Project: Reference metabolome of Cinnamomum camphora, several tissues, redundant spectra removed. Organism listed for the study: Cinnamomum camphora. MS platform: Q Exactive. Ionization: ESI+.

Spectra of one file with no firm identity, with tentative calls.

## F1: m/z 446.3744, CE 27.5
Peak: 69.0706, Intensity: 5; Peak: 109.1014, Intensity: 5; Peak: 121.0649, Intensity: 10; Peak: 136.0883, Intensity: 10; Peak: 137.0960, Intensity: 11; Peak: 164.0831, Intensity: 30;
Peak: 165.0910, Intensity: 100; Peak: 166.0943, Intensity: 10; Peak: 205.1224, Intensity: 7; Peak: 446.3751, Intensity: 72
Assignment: Small ions: 137.0960 C9H13O+, 121.0649 C8H9O+, 109.1014 C8H13+. No formula scored well. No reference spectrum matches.

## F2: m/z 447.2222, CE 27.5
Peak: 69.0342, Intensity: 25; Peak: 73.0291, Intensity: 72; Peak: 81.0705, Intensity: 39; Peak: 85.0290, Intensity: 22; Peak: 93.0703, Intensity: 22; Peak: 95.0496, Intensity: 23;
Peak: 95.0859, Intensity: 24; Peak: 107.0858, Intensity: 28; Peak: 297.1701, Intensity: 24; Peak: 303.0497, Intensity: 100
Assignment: The ion is C21H35O10+.

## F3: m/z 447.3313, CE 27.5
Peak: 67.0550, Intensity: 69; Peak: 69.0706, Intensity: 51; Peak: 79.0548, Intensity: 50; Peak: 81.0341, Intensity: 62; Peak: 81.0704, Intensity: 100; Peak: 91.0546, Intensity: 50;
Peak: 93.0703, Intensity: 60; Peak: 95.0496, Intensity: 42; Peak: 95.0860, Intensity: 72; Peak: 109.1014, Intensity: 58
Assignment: Small ions: 95.0860 C7H11+, 93.0703 C7H9+, 81.0704 C6H9+. No formula scored well. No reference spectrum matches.

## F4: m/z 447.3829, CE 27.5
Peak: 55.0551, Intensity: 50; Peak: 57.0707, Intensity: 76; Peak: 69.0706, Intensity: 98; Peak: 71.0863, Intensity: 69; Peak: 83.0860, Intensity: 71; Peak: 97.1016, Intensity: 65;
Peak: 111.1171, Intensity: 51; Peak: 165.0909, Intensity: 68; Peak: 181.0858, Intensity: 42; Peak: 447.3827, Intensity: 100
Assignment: Main product ions: 165.0909 C10H13O2+, 97.1016 C7H13+, 83.0860 C6H11+, 71.0863 C5H11+, 69.0706 C5H9+, 57.0707 C4H9+. C29H51O3+; most likely C29H50O3 as [M+H]+. No structure assigned. Class: Prenol lipids.
Possible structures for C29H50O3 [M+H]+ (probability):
Tocopherylquinone, CC1=C(C)C(=O)C(CCC(C)(O)CCCC(C)CCCC(C)CCCC(C)C)=C(C)C1=O 0.30
Cc1c(O)c(C)c2c(c1CO)OC(C)(CCCC(C)CCCC(C)CCCC(C)C)CC2 0.16
CC1=C(C)C2(O)OC(C)(CCCC(C)CCCC(C)CCCC(C)C)CCC2=C(C)C1=O 0.10
CC1=C(C)C2=C(CCC(C)(CCCC(C)CCCC(C)CCCC(C)C)O2)C(C)(O)C1=O 0.07
Cc1c(C)c2c(c(C)c1OO)CCC(C)(CCCC(C)CCCC(C)CCCC(C)C)O2 0.06
not listed 0.31

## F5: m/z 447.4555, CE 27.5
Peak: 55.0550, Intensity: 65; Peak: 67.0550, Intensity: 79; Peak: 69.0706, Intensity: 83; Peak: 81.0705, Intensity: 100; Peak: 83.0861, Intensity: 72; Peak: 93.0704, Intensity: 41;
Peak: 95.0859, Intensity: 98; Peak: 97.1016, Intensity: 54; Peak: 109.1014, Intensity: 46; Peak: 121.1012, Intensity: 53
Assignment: Peaks explained: 95.0859 C7H11+, 81.0705 C6H9+, 69.0706 C5H9+. [M+H]+ of C31H58O; a weak lead is hentriaconta-7,24-dien-16-one, CCCCCCC=CCCCCCCCC(=O)CCCCCCCC=CCCCCCC or something close to it.

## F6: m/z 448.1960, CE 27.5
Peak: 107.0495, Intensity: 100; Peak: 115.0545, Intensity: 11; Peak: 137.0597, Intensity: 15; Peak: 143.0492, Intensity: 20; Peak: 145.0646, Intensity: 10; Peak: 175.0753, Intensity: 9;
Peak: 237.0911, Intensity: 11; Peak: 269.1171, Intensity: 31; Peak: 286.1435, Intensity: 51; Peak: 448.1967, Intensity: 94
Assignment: Mass differences fit C6H10O5 to 286.1435. Peaks explained: 286.1435 C17H20NO3+, 269.1171 C17H17O3+, 143.0492 C10H7O+, 107.0495 C7H7O+. [M+H]+ of C23H29NO8; a weak lead is COc1cc2c(cc1O)C(Cc1ccc(OC3OC(CO)C(O)C(O)C3O)cc1)NCC2 or something close to it. Class: Isoquinolines and derivatives.
Possible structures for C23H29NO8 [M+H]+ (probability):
COc1cc2c(cc1O)C(Cc1ccc(OC3OC(CO)C(O)C(O)C3O)cc1)NCC2 0.18
not listed 0.82

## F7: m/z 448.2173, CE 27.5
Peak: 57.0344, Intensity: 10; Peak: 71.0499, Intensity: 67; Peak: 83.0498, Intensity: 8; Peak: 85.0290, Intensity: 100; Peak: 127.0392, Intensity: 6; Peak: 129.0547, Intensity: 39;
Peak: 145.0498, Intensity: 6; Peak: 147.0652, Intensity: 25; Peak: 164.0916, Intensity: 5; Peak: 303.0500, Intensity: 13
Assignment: Peaks explained: 85.0290 C4H5O2+, 71.0499 C4H7O+. [M+NH4]+ of C20H30O10; a weak lead is CC1OC(OC2C(O)C(CO)OC(OCCc3ccccc3)C2O)C(O)C(O)C1O or something close to it. Class: Organooxygen compounds.
Possible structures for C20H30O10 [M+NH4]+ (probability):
2-Phenylethyl D-rutinoside, CC1OC(OCC2OC(OCCc3ccccc3)C(O)C(O)C2O)C(O)C(O)C1O 0.30
CC1OC(OC2C(O)C(CO)OC(OCCc3ccccc3)C2O)C(O)C(O)C1O 0.05
CC1OC(OC2C(OCCc3ccccc3)OC(CO)C(O)C2O)C(O)C(O)C1O 0.04
not listed 0.61

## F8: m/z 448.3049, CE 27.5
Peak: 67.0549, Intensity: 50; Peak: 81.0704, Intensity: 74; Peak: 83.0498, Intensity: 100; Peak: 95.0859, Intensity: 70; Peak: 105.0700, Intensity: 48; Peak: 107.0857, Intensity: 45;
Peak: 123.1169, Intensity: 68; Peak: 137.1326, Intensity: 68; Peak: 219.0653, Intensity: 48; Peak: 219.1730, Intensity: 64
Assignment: Main product ions: 123.1169 C9H15+, 95.0859 C7H11+, 83.0498 C5H7O+, 81.0704 C6H9+. Ion formula probably C26H42NO5+.

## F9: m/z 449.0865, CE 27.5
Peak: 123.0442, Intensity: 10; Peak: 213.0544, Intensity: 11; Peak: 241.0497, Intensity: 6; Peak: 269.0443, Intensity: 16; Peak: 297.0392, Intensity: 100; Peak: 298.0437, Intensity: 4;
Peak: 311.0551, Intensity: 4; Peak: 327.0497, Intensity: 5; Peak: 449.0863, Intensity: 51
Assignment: Fragments: 297.0392 C16H9O6+, 269.0443 C15H9O5+. Likely Mururin A, O=c1cc2oc3cc4c(c5oc(O)cc(c2cc1O)c35)CC(O)C(c1ccc(O)c(O)c1)O4 (C24H16O9, [M+H]+).
Possible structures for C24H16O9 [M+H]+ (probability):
Mururin A, O=c1cc2oc3cc4c(c5oc(O)cc(c2cc1O)c35)CC(O)C(c1ccc(O)c(O)c1)O4 0.77
not listed 0.23

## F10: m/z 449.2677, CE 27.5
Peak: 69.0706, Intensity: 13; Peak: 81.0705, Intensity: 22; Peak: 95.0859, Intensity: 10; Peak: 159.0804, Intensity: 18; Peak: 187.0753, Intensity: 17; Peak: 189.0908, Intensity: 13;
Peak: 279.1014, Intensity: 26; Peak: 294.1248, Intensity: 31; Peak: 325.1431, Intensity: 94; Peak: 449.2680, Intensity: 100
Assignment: Peaks explained: 325.1431 C20H21O4+, 279.1014 C18H15O3+, 189.0908 C12H13O2+, 187.0753 C12H11O2+, 159.0804 C11H11O+, 81.0705 C6H9+. Ion formula probably C29H37O4+.

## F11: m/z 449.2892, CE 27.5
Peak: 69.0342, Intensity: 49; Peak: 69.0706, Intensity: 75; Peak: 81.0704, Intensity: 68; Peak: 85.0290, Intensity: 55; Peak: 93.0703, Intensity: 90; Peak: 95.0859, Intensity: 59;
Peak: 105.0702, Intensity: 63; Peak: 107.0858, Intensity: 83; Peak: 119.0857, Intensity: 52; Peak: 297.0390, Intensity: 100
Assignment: Main product ions: 107.0858 C8H11+, 93.0703 C7H9+. The ion is C26H41O6+.

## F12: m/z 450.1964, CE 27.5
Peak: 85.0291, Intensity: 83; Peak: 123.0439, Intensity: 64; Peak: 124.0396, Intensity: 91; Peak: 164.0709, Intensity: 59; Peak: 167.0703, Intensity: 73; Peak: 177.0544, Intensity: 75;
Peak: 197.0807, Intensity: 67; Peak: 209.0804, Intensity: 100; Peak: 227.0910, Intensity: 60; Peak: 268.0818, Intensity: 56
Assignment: Assigned ions: 209.0804 C11H13O4+, 177.0544 C10H9O3+, 85.0291 C4H5O2+. Ion formula probably C19H32NO11+.

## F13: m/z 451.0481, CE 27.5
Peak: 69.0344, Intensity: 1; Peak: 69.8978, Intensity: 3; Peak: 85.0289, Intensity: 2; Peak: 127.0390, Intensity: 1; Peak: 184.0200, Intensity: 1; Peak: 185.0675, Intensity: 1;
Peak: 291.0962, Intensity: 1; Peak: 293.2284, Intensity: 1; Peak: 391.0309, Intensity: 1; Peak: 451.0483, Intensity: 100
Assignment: Small ions: 127.0390 C6H7O3+, 85.0289 C4H5O2+. No formula scored well. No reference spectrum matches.

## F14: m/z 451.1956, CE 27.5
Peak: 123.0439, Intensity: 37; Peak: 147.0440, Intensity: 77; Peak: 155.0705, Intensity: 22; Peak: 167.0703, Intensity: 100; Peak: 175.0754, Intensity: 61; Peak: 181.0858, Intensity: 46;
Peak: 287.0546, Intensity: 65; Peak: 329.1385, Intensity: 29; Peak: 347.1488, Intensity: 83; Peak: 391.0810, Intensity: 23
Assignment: Small ions: 155.0705 C8H11O3+, 123.0439 C7H7O2+. No formula scored well. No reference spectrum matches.

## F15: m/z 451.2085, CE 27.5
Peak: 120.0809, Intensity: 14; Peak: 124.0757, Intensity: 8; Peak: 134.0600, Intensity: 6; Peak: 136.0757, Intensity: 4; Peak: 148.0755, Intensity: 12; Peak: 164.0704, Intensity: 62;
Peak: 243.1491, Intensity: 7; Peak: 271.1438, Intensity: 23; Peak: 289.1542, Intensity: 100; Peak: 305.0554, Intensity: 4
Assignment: Main product ions: 289.1542 C16H21N2O3+, 164.0704 C9H10NO2+. Ion formula probably C22H31N2O8+.

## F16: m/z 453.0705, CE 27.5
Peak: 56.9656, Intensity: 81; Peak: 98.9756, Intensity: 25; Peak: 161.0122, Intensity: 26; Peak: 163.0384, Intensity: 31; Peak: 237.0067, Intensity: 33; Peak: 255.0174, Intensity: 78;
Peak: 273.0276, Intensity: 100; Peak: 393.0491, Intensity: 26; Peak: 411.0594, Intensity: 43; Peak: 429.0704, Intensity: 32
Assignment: Probably not a sample metabolite as such: calcium adduct ion, CaC18H21O11+.

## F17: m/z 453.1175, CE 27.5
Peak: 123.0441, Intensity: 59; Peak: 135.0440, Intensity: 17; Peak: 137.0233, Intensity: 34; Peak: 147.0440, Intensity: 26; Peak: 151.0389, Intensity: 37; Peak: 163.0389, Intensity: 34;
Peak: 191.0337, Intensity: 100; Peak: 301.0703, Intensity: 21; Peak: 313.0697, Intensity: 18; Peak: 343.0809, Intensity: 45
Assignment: Assigned ions: 343.0809 C18H15O7+, 191.0337 C10H7O4+, 151.0389 C8H7O3+, 123.0441 C7H7O2+. [M+H]+ of C24H20O9; best candidate, uncertain: Cinchonain-Ib, O=C1CC(c2ccc(O)c(O)c2)c2c(cc(O)c3c2OC(c2ccc(O)c(O)c2)C(O)C3)O1. Class: Flavonoids.
Possible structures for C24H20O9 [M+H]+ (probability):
Cinchonain-Ib, O=C1CC(c2ccc(O)c(O)c2)c2c(cc(O)c3c2OC(c2ccc(O)c(O)c2)C(O)C3)O1 0.66
cinchonain Id, O=C1CC(c2ccc(O)c(O)c2)c2c(O)cc3c(c2O1)CC(O)C(c1ccc(O)c(O)c1)O3 0.05
O=C1CC(c2ccc(O)c(O)c2)c2c(cc3c(c2O)CC(O)C(c2ccc(O)c(O)c2)O3)O1 0.04
not listed 0.25

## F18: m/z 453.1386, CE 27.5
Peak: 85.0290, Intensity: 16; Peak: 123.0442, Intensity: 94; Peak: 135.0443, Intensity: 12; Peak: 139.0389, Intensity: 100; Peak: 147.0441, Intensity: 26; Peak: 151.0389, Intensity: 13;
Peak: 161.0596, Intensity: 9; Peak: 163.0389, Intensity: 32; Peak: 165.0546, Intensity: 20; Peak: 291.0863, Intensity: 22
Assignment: Mass differences fit C6H10O5 to 291.0863. [M+H]+ of C21H24O11; a weak lead is Catechin 7-O-glucopyranoside, OCC1OC(Oc2cc(O)c3c(c2)OC(c2ccc(O)c(O)c2)C(O)C3)C(O)C(O)C1O or something close to it.
Possible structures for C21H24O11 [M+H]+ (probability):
Catechin 7-O-glucopyranoside, OCC1OC(Oc2cc(O)c3c(c2)OC(c2ccc(O)c(O)c2)C(O)C3)C(O)C(O)C1O 0.09
Catechin-5-O-glucoside, OCC1OC(Oc2cc(O)cc3c2CC(O)C(c2ccc(O)c(O)c2)O3)C(O)C(O)C1O 0.05
not listed 0.86

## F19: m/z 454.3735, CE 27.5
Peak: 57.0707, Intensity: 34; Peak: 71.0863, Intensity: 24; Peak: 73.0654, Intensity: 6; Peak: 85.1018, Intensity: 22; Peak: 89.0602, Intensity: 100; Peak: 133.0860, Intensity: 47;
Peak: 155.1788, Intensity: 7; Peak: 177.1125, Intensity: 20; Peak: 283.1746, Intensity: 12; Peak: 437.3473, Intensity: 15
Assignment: Mass differences fit NH3 to 437.3473. Fragment formulas: 133.0860 C6H13O3+, 89.0602 C4H9O2+. [M+NH4]+ of C23H48O7; a weak lead is CCCCCCCCCCCOCCOCCOCCOCCOCCOCCO or something close to it.
Possible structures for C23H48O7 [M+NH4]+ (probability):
CCCCCCCCCCCOCCOCCOCCOCCOCCOCCO 0.66
not listed 0.34

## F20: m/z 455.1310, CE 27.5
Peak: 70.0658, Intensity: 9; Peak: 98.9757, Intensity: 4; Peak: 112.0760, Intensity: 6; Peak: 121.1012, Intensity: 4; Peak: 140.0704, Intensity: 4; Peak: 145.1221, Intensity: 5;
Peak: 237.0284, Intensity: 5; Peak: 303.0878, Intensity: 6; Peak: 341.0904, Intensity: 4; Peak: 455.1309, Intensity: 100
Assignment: Small ions: 145.1221 C8H17O2+, 121.1012 C9H13+, 112.0760 C6H10NO+. No formula scored well. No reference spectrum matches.

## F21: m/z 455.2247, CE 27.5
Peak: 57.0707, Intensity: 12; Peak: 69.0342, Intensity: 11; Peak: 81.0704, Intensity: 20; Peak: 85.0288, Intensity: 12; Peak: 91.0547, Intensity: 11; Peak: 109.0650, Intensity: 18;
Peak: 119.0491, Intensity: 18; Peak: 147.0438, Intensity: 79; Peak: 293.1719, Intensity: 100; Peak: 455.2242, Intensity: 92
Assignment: Mass differences fit C6H10O5 to 293.1719. Fragment formulas: 293.1719 C15H26NaO4+, 147.0438 C9H7O2+, 119.0491 C8H7O+, 81.0704 C6H9+. Ion formula probably C21H36NaO9+.

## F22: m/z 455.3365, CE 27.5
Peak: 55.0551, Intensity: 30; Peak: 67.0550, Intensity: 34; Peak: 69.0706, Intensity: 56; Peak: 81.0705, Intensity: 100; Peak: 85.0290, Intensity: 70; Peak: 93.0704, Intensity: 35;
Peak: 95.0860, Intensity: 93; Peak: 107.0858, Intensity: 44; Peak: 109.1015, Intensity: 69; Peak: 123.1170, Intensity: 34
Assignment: Fragments: 95.0860 C7H11+, 81.0705 C6H9+. Ion formula probably C26H47O6+.

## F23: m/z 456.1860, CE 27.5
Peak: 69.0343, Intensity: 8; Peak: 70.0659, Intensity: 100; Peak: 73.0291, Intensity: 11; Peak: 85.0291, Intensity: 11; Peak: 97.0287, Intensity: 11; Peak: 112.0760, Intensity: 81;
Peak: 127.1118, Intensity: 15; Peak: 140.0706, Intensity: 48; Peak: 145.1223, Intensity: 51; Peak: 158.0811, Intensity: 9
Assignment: Main product ions: 145.1223 C8H17O2+, 140.0706 C7H10NO2+, 127.1118 C8H15O+, 112.0760 C6H10NO+, 85.0291 C4H5O2+, 70.0659 C4H8N+. C21H30NO10+; most likely C21H29NO10 as [M+H]+. No structure assigned. Class: Carboxylic acids and derivatives.

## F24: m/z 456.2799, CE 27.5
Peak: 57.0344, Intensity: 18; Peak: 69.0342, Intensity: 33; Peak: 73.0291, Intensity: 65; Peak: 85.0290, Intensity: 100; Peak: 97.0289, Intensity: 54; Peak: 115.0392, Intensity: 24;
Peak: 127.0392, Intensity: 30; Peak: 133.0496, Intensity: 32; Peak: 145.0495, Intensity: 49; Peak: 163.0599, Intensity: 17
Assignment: Peaks explained: 97.0289 C5H5O2+, 85.0290 C4H5O2+, 73.0291 C3H5O2+. [M+NH4]+ of C20H38O10; a weak lead is CCCCCCCCOC1OC(COC2OC(C)C(O)C(O)C2O)C(O)C(O)C1O or something close to it.

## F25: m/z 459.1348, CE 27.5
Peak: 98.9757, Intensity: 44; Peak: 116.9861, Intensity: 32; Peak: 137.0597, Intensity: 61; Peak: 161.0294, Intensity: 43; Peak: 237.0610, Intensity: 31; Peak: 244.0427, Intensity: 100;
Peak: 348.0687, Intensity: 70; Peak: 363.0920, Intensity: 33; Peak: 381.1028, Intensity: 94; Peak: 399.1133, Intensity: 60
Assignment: Mass differences fit C2H4O2 to 399.1133. No formula scored well. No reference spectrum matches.

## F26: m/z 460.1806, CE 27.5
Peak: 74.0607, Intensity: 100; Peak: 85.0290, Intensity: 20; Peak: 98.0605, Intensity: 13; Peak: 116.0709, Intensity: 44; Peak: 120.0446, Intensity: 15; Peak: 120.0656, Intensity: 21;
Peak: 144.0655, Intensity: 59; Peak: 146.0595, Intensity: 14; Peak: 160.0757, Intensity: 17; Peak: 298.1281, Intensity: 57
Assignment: Mass differences fit C6H10O5 to 298.1281. Fragment formulas: 144.0655 C6H10NO3+, 74.0607 C3H8NO+. C20H30NO11+; most likely C20H29NO11 as [M+H]+. No structure assigned.

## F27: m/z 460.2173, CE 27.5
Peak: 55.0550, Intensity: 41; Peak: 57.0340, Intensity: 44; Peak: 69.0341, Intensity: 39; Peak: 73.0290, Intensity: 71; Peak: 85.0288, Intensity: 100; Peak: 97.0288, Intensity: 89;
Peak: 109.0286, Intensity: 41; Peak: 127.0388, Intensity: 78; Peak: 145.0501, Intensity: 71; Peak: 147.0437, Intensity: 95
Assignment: C21H34NO10+; most likely C21H30O10 as [M+NH4]+. No structure assigned.

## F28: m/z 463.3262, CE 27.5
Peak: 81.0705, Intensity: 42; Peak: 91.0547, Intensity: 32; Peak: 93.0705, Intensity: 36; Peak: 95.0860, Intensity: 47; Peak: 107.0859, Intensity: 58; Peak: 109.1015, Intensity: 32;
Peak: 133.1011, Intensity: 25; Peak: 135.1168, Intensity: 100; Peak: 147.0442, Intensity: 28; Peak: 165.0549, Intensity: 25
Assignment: Formula candidates: C24H47O8+ (score 0.81, explains 84%). If right, neutral C24H46O8, [M+H]+. Under C24H47O8+: fragments: 135.1168 C10H15+, 107.0859 C8H11+, 95.0860 C7H11+. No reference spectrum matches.

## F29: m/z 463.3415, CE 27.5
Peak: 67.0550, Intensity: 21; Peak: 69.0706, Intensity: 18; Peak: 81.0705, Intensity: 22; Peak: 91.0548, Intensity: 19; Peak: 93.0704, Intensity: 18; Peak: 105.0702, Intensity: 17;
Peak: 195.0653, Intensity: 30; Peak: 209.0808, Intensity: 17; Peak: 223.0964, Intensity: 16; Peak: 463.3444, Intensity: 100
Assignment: Ion formula probably C28H47O5+.

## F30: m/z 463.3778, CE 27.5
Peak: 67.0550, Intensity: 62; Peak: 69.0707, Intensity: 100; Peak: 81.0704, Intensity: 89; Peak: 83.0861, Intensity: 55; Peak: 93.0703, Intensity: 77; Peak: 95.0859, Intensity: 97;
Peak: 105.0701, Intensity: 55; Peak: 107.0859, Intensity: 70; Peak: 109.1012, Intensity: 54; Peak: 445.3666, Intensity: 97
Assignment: Peaks explained: 445.3666 C29H49O3+, 107.0859 C8H11+, 95.0859 C7H11+, 93.0703 C7H9+, 81.0704 C6H9+, 69.0707 C5H9+. C29H51O4+; most likely C29H50O4 as [M+H]+. No structure assigned.
Possible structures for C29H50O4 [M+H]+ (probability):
CCC(CCC(C)C1CCC2C3COC(=O)C4CC(O)C(O)CC4(C)C3CCC12C)C(C)C 0.29
not listed 0.71
